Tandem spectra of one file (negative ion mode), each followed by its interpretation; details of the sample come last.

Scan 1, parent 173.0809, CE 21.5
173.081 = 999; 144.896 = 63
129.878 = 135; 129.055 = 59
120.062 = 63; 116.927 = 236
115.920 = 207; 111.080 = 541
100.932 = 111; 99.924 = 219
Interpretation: Reads as inorganic or metal-containing ion. This scan alone may not settle the call. (p = 0.78). tR 1087 s.

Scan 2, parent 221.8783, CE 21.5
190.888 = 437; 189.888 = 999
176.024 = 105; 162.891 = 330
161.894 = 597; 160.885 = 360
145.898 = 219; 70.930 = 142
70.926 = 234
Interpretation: Reads as inorganic or metal-containing ion. (p = 0.80). tR 1088 s.

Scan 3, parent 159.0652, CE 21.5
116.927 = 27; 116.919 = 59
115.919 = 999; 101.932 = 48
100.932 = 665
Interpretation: Reads as inorganic or metal-containing ion. (p = 0.80) The spectrum may be mixed. tR 1088 s.

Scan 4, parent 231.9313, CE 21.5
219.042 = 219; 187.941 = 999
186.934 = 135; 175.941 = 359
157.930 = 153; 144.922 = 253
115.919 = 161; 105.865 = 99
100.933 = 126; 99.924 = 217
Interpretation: Reads as inorganic or metal-containing ion. (p = 0.80). tR 1089 s.

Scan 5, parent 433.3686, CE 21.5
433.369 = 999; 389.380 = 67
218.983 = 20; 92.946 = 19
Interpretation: Composition C28H49O3-; not identified further. tR 1090 s.

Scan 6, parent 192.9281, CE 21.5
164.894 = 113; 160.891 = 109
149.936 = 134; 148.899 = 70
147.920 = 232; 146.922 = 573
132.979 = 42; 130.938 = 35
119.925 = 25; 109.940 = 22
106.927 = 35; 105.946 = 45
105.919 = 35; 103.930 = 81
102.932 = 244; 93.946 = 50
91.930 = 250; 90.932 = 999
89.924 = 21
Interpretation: Reads as inorganic or metal-containing ion. (p = 0.80). tR 1090 s.

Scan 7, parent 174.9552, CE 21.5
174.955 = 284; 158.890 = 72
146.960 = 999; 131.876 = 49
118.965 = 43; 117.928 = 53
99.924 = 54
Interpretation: Reads as inorganic or metal-containing ion. (p = 0.80). tR 1090 s.

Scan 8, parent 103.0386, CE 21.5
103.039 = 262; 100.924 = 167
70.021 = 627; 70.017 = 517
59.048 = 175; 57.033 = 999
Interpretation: Losses from the precursor: CO2 to 59.048, CH2O2 to 57.033. No confident formula. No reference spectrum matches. tR 1091 s.

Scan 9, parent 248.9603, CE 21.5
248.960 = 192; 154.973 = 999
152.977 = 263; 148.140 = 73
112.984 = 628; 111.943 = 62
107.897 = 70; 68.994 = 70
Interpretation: Reads as inorganic or metal-containing ion. (p = 0.80). tR 1091 s.

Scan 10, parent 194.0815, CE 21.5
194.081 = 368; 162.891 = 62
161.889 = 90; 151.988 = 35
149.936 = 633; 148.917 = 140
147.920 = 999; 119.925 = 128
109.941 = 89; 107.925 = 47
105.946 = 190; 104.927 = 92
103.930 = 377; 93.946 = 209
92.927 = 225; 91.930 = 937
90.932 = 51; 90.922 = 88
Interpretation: Reads as inorganic or metal-containing ion. (p = 0.80) The spectrum may be mixed. tR 1092 s.

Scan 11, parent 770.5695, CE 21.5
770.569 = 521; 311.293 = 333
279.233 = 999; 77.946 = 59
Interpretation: Tentatively the lipid PE 38:2 (C43H82NO8P, [M-H]-). (p = 0.53). tR 1093 s.
Peaks: 770.569 precursor; 279.233 C18H31O2-

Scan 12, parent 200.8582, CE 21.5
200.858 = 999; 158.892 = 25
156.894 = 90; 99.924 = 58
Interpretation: Reads as inorganic or metal-containing ion. (p = 0.80). tR 1095 s.

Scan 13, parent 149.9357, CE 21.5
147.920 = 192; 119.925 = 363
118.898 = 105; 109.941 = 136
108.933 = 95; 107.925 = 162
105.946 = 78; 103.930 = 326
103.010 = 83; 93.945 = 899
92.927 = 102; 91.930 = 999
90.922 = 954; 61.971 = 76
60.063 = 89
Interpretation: Reads as inorganic or metal-containing ion. (p = 0.80). tR 1096 s.

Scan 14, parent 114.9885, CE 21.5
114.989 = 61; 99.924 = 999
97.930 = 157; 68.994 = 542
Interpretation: Reads as inorganic or metal-containing ion. This scan alone may not settle the call. (p = 0.78) The spectrum may be mixed. tR 1096 s.

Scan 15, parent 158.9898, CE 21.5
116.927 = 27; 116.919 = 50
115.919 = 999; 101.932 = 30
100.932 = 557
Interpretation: Reads as inorganic or metal-containing ion. (p = 0.80) The spectrum may be mixed. tR 1097 s.

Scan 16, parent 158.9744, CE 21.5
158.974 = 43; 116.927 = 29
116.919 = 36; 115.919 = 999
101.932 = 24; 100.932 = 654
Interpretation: Reads as inorganic or metal-containing ion. (p = 0.80). tR 1097 s.

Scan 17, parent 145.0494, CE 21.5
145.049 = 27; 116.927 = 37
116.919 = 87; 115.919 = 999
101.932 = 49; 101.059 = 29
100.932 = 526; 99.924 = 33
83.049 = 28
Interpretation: Reads as inorganic or metal-containing ion. (p = 0.80) The spectrum may be mixed. tR 1097 s.

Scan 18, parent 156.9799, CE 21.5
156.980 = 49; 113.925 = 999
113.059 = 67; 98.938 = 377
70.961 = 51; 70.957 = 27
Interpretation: Reads as inorganic or metal-containing ion. (p = 0.80). tR 1098 s.

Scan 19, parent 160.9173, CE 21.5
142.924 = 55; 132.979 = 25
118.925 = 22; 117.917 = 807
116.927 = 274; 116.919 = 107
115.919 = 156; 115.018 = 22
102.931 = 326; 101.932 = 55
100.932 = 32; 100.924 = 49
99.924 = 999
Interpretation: Reads as inorganic or metal-containing ion. (p = 0.80) The spectrum may be mixed. tR 1098 s.

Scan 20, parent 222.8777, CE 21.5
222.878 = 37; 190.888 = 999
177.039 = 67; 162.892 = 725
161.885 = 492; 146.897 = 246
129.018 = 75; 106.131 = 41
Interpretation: Reads as inorganic or metal-containing ion. (p = 0.80). tR 1098 s.

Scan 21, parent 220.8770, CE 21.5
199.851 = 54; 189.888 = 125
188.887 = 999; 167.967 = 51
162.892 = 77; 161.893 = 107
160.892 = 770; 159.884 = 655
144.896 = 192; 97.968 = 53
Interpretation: Reads as inorganic or metal-containing ion. (p = 0.80). tR 1098 s.

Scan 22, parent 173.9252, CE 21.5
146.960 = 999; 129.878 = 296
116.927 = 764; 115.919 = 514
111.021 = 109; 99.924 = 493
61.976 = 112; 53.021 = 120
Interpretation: Reads as inorganic or metal-containing ion. (p = 0.80). tR 1099 s.

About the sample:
Source: Solanum lycopersicum
Instrument: Thermo Q Exactive Plus Orbitrap
Material: roots
Treatment: hypoxia (48 h waterlogging)
Method: C30 reversed phase, negative mode
Extract: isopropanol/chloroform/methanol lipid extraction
Strain: Moneymaker
Run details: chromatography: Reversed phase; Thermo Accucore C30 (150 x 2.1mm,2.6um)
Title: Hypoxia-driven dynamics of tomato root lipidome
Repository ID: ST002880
